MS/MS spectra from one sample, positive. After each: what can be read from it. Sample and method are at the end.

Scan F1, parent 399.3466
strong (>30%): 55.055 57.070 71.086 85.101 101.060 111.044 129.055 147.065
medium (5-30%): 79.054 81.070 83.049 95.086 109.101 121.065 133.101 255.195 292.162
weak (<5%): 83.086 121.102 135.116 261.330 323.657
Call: Assigned ions: 129.055 C6H9O3+, 101.060 C5H9O2+, 71.086 C5H11+. C24H47O4+; most likely C24H46O4 as [M+H]+. No structure assigned. Likely class: Fatty Acyls. Retention 0.2 min.
Candidates for C24H46O4 [M+H]+, with the chance of each: bis(7-methyloctyl) hexanedioate, CC(C)CCCCCCOC(=O)CCCCC(=O)OCCCCCCC(C)C (0.16); dinonyl hexanedioate, CCCCCCCCCOC(=O)CCCCC(=O)OCCCCCCCCC (0.03); not listed (0.81)

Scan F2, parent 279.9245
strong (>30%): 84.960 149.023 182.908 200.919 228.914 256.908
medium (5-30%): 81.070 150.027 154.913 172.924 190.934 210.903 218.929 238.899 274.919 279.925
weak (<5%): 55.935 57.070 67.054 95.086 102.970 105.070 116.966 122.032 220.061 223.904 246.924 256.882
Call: Reads as inorganic or metal-containing ion. Retention 0.6 min.

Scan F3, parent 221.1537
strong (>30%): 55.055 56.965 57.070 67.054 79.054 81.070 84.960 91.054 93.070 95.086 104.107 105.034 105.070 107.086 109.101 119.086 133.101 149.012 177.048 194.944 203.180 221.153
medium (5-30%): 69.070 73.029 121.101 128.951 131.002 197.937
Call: Fragment formulas: 95.086 C7H11+, 67.054 C5H7+. Ion formula C14H21O2+; adduct and structure open. Retention 1.0 min.

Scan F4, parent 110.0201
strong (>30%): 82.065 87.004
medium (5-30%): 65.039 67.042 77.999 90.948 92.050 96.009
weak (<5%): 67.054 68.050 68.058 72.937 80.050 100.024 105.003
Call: Low-mass fragments fit 65.039 C5H5+. Retention 1.8 min.

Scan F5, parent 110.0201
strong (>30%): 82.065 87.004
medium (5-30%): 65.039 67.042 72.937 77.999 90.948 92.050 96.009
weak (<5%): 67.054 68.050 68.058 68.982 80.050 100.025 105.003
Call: Low-mass fragments fit 65.039 C5H5+. Retention 1.4 min.

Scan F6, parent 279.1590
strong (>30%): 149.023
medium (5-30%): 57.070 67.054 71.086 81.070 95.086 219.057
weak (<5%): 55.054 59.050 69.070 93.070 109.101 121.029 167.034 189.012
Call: Fragment formulas: 149.023 C8H5O3+, 81.070 C6H9+, 67.054 C5H7+. C16H23O4+; most likely C16H22O4 as [M+H]+. No structure assigned. Likely class: Benzene and substituted derivatives. Retention 0.4 min.
Candidates for C16H22O4 [M+H]+, with the chance of each: Dibutyl phthalate, CCCCOC(=O)c1ccccc1C(=O)OCCCC (0.30); Diisobutyl phthalate, CC(C)COC(=O)c1ccccc1C(=O)OCC(C)C (0.08); not listed (0.62)

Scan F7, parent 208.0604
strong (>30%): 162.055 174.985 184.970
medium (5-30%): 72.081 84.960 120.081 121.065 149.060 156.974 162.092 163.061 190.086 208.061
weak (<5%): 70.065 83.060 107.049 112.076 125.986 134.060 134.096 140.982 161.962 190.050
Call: Assigned ions: 162.055 C9H8NO2+, 149.060 C9H9O2+, 121.065 C8H9O+, 120.081 C8H10N+. C10H10NO4+; most likely C10H9NO4 as [M+H]+. No structure assigned. Some main peaks are unassigned, so the spectrum may be mixed. Retention 1.7 min.

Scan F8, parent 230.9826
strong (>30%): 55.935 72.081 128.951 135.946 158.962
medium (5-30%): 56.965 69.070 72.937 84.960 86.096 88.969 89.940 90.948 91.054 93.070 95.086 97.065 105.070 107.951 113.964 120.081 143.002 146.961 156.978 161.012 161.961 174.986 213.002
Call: Reads as inorganic or metal-containing ion. Retention 1.0 min.

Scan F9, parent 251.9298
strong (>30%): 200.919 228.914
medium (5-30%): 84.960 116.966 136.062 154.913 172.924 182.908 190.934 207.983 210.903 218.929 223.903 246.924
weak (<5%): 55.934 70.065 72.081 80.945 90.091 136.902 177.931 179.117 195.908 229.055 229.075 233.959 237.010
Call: Reads as inorganic or metal-containing ion. Retention 1.4 min.

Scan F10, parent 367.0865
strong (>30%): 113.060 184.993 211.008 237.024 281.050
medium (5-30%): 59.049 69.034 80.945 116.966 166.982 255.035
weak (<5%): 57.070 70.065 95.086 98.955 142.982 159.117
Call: Low-mass fragments fit 113.060 C6H9O2+, 69.034 C4H5O+, 59.049 C3H7O+. Retention 0.6 min.

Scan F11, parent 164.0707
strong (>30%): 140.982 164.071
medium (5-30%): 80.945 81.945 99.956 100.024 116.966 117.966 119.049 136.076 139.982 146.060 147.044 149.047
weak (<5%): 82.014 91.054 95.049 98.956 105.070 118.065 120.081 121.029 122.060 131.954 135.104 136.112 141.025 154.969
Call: Fragments: 147.044 C9H7O2+, 146.060 C9H8NO+, 136.076 C8H10NO+, 122.060 C7H8NO+, 121.029 C7H5O2+, 119.049 C8H7O+. Tentative composition C9H10NO2+. Some main peaks are unassigned, so the spectrum may be mixed. Retention 2.2 min.

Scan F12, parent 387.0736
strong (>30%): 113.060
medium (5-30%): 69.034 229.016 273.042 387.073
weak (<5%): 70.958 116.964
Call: Candidate ion formulas, none certain: C16H19O9S+ 0.16; C15H16N4NaO5S+ 0.12. Low-mass fragments fit 113.060 C6H9O2+, 69.034 C4H5O+. Retention 1.0 min.

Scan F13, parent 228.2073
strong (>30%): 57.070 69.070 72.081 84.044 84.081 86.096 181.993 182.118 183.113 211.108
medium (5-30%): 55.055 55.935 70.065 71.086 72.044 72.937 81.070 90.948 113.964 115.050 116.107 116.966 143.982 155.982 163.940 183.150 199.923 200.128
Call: Tentative composition C12H26N3O+. This spectrum alone may not be enough to confirm it. Retention 0.8 min.

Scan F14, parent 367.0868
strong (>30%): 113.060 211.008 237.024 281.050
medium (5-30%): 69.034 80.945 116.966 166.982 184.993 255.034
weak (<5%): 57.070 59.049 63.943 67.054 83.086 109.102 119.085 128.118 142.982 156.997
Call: Low-mass fragments fit 113.060 C6H9O2+, 69.034 C4H5O+. Retention 0.9 min.

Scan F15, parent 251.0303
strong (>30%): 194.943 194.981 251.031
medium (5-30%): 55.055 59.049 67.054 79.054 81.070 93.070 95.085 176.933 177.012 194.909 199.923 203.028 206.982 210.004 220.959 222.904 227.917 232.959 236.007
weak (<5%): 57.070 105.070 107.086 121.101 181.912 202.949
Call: Mass differences fit CH4S to 203.028. Low-mass fragments fit 95.085 C7H11+, 93.070 C7H9+, 81.070 C6H9+, 79.054 C6H7+, 67.054 C5H7+, 59.049 C3H7O+, 57.070 C4H9+, 55.055 C4H7+. Retention 1.3 min.

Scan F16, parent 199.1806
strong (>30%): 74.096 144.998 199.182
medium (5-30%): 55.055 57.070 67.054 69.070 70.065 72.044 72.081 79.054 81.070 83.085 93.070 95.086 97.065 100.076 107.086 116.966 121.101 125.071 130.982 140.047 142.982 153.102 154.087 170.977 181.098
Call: C11H23N2O+; most likely C11H22N2O as [M+H]+. No structure assigned. Likely class: Organic carbonic acids and derivatives. This scan alone may not settle the call. Retention 0.5 min.
Candidates for C11H22N2O [M+H]+, with the chance of each: 3-cyclohexyl-1,1-diethylurea, CCN(CC)C(=O)NC1CCCCC1 (0.18); not listed (0.82)

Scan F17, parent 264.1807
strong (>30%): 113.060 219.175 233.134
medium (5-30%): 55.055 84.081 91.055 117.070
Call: Tentative composition C12H26NO5+. Another ion of the same compound would help confirm this. Retention 2.6 min.

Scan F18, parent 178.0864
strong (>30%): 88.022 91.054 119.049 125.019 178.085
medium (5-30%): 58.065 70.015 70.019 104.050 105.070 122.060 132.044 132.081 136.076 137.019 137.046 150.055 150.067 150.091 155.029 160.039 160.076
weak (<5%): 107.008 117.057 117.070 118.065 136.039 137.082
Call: Ion formula C10H12NO2+; adduct and structure open. This scan alone may not settle the call. Retention 2.5 min.

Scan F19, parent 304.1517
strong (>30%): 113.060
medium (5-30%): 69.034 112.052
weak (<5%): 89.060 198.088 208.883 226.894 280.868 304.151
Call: Assigned ions: 113.060 C6H9O2+, 69.034 C4H5O+. C15H23NNaO4+; most likely C15H23NO4 as [M+Na]+. No structure assigned. Retention 0.1 min.

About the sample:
Instrument: Q Exactive
Run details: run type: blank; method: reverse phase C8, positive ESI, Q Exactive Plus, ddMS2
Dataset: Mice GIMap Large-Intestine Positive
